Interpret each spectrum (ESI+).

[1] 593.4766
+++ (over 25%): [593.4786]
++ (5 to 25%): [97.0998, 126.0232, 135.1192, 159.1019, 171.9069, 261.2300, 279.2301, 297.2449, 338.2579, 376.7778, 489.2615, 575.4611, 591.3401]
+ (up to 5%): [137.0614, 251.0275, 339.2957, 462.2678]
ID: Best ion formula, uncertain: C36H65O6+. Retention time: 10.0 min.

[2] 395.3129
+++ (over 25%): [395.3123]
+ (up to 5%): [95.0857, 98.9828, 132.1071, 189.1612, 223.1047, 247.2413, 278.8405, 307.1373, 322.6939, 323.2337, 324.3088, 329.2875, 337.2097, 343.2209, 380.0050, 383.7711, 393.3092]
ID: By mass alone: 95.0857 C7H11+. No confident formula. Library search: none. Retention time: 10.1 min.

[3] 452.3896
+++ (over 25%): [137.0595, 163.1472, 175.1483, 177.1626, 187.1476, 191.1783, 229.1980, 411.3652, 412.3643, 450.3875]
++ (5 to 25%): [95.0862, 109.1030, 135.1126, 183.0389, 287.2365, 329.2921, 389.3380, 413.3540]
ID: By mass alone: 163.1472 C12H19+, 135.1126 C5H15N2O2+, 95.0862 C7H11+. No confident formula. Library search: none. Retention time: 9.7 min.

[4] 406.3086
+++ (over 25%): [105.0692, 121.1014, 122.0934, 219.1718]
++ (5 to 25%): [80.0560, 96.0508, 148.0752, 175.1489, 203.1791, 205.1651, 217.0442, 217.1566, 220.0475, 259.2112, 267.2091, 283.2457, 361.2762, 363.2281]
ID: Tentatively the lipid FA 18:2 amide of phenethylamine (C26H41NO, [M+Na]+). Confidence 0.58. Retention time: 10.1 min.
Annotated peaks: m/z 105.0692 C8H9+; m/z 121.1014 C9H13+; m/z 122.0934 C6H13NNa+; m/z 148.0752 C9H10NO+; m/z 175.1489 C13H19+; m/z 203.1791 C15H23+; m/z 217.1566 C13H22NaO+; m/z 219.1718 C13H24NaO+

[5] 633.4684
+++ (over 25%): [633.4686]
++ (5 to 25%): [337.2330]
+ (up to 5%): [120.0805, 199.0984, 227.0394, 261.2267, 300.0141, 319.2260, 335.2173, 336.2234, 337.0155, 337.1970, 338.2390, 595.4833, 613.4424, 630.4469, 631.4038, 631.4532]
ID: Best ion formula, uncertain: C36H66NaO7+. This ion alone may not settle the call. Confidence 0.67. Retention time: 9.5 min.
Annotated peaks: m/z 335.2173 C18H32NaO4+; m/z 337.2330 C18H34NaO4+; m/z 633.4686 C36H66NaO7+ (precursor)

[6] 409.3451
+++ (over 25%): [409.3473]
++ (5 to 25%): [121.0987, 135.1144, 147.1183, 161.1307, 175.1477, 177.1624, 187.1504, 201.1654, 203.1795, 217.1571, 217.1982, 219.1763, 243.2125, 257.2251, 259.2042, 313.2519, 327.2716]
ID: Best ion formula, uncertain: C29H45O+. Retention time: 10.0 min.

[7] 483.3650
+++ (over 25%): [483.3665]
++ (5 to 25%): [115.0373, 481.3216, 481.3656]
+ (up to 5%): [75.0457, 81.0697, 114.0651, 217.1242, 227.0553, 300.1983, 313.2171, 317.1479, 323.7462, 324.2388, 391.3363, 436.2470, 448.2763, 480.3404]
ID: By mass alone: 81.0697 C6H9+. No confident formula. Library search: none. Retention time: 9.5 min.

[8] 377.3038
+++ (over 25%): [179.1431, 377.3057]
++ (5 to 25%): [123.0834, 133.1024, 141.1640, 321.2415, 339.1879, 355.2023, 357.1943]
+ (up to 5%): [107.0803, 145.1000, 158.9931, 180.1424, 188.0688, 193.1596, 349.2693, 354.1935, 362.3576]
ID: Best ion formula, uncertain: C24H41O3+. Retention time: 10.5 min.

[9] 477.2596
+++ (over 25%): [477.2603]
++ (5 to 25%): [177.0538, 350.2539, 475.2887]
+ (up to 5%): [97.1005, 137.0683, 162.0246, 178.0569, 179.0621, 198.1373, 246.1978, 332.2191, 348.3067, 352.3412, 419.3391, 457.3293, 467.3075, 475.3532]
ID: By mass alone: 97.1005 C7H13+. No confident formula. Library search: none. Retention time: 9.6 min.

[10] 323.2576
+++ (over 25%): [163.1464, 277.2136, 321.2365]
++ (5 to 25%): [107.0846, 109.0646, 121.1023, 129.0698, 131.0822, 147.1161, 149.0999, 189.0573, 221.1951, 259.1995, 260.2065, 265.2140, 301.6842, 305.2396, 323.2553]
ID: Best ion formula, uncertain: C20H35O3+. Retention time: 9.6 min.

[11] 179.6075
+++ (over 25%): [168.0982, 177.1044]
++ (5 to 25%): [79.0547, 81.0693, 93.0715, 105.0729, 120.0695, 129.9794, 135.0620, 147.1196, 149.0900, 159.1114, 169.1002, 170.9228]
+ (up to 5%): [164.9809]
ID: No confident formula. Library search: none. Retention time: 9.2 min.

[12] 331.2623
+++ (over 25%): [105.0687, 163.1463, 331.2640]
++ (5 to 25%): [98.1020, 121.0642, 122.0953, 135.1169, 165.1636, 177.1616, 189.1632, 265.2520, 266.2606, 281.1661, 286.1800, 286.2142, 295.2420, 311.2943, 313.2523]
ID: Best ion formula, uncertain: C22H35O2+. This scan alone may not settle the call. Retention time: 10.2 min.

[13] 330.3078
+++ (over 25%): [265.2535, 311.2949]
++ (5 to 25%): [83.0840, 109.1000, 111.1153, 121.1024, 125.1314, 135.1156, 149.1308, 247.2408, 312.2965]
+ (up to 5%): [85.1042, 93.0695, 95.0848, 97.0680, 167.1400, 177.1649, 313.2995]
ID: Best ion formula, uncertain: C20H41O3+. What was isolated is the M+1 isotope of that ion. Confidence 0.89. Retention time: 10.3 min.

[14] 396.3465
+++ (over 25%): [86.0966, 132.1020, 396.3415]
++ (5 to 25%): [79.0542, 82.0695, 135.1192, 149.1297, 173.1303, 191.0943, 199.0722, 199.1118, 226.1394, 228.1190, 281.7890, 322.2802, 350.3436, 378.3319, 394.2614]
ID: Tentatively the lipid FA 18:1 amide of leucine (C24H45NO3, [M+H]+). Confidence 0.58. Retention time: 10.5 min.
Annotated peaks: m/z 79.0542 C6H7+; m/z 86.0966 C5H12N+; m/z 132.1020 C6H14NO2+; m/z 350.3436 C23H44NO+ (loss of CH2O2)

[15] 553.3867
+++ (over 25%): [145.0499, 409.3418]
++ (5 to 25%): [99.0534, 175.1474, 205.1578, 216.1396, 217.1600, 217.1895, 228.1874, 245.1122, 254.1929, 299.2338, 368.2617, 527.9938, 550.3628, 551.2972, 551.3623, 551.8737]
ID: Best ion formula, uncertain: C35H53O5+. This scan alone may not settle the call. Much of the strong signal is not assigned to this ion. Retention time: 10.9 min.

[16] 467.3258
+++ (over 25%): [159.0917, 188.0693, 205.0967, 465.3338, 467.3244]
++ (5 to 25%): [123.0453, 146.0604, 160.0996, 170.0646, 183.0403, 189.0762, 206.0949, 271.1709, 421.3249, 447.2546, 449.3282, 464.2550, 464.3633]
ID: Composition C29H43N2O3+; not identified further. Retention time: 9.5 min.

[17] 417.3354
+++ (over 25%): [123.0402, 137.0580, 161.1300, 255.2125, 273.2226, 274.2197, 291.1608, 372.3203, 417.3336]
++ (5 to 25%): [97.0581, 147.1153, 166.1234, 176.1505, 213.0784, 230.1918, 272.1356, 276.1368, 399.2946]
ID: Best ion formula, uncertain: C27H45O3+. Much of the strong signal is not assigned to this ion. Retention time: 10.5 min.

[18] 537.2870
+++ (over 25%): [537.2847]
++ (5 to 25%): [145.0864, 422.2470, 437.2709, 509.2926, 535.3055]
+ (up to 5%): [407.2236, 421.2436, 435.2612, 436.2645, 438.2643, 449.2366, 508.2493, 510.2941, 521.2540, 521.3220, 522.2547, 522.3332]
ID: C33H37N4O3+; most likely C33H36N4O3 as [M+H]+. No structure assigned. Class: Tetrapyrroles and derivatives. Confidence 0.75. Retention time: 9.6 min.
Annotated peaks: m/z 145.0864 C7H13O3+; m/z 407.2236 C27H27N4+; m/z 422.2470 C30H32NO+; m/z 436.2645 C31H34NO+; m/z 437.2709 C29H33N4+; m/z 449.2366 C31H31NO2+•; m/z 508.2493 C31H32N4O3+•; m/z 509.2926 C32H37N4O2+ (loss of CO); m/z 521.2540 C32H33N4O3+ (loss of CH4); m/z 537.2847 C33H37N4O3+ (precursor)

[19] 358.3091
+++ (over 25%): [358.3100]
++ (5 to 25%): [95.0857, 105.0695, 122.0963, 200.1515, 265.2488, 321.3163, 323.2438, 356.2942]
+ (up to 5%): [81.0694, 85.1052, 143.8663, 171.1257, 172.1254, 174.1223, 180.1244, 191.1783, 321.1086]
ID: Best ion formula, uncertain: C24H40NO+. This scan alone may not settle the call. Retention time: 10.4 min.

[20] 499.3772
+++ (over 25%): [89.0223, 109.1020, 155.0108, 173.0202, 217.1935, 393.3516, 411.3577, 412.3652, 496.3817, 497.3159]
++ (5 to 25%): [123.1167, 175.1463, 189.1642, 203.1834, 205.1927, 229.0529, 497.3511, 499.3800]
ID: Composition C32H51O4+; not identified further. This scan alone may not settle the call. Much of the strong signal is not assigned to this ion. Retention time: 9.6 min.

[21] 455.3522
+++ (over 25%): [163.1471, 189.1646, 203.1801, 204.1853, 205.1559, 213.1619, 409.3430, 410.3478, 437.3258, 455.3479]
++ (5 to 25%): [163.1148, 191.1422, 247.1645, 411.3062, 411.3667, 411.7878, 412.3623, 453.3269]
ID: No confident formula. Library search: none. Retention time: 10.0 min.

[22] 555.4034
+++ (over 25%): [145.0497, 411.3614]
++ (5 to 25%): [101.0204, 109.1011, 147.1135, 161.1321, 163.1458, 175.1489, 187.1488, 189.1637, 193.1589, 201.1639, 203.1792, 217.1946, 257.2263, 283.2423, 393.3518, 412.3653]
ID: Best ion formula, uncertain: C35H55O5+. Confidence 0.55. Retention time: 10.4 min.
Annotated peaks: m/z 109.1011 C8H13+; m/z 145.0497 C6H9O4+; m/z 161.1321 C12H17+; m/z 175.1489 C13H19+; m/z 187.1488 C14H19+; m/z 189.1637 C14H21+; m/z 193.1589 C13H21O+; m/z 201.1639 C15H21+; m/z 203.1792 C15H23+; m/z 217.1946 C16H25+; m/z 257.2263 C19H29+; m/z 283.2423 C21H31+; m/z 393.3518 C29H45+; m/z 411.3614 C29H47O+

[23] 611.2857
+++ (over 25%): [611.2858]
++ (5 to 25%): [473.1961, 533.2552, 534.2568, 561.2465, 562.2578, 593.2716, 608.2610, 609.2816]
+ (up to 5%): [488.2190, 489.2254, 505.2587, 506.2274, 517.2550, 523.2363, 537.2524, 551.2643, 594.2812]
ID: Best ion formula, uncertain: C35H39N4O6+. This scan alone may not settle the call. Confidence 0.87. Retention time: 9.1 min.
Annotated peaks: m/z 473.1961 C29H29O6+; m/z 489.2254 C30H33O6+; m/z 506.2274 C28H32N3O6+; m/z 517.2550 C30H35N3O5+•; m/z 523.2363 C31H31N4O4+ (loss of C4H8O2); m/z 533.2552 C33H33N4O3+ (loss of C2H6O3); m/z 537.2524 C32H33N4O4+ (loss of C3H6O2); m/z 551.2643 C33H35N4O4+ (loss of C2H4O2); m/z 561.2465 C34H33N4O4+ (loss of CH6O2); m/z 562.2578 C34H34N4O4+•; m/z 594.2812 C35H38N4O5+•
Chance of each structure for C35H38N4O6 [M+H]+: CCc1c2[nH]c(c1C)C=C1NC(=C3c4[nH]c(c(C)c4C(=O)C3C(=O)OC)C=c3[nH]c(c(C=O)c3CC)=C2)C(CCC(=O)O)C1C: 0.11; C=Cc1c2[nH]c(c1C=O)C=C1NC(C3=c4[nH]c(c(C)c4=C(O)C3C(=O)OC)C=c3[nH]c(c(C)c3CC)=C2)C(CCC(=O)O)C1C: 0.05; something else: 0.84

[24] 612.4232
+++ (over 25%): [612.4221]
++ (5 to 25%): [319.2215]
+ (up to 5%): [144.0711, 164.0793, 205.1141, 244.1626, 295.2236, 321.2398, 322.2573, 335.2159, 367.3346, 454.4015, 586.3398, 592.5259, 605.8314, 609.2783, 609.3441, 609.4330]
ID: Best ion formula, uncertain: C35H59NNaO6+. This ion alone may not settle the call. Retention time: 10.8 min.

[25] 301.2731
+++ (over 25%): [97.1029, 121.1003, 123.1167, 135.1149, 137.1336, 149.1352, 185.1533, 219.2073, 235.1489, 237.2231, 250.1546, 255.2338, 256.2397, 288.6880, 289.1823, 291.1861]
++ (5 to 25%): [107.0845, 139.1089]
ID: Best ion formula, uncertain: C18H37O3+. Much of the strong signal is not assigned to this ion. Retention time: 9.2 min.

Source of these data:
Sample origin: Mus musculus
Instrument: maXis
Antibiotics: none
Strain: FVB
Material: feces
Method: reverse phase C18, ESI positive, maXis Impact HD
Treatment: normal chow diet
Time: 2-3 months
Extract: ethanol-water (9:1)
Data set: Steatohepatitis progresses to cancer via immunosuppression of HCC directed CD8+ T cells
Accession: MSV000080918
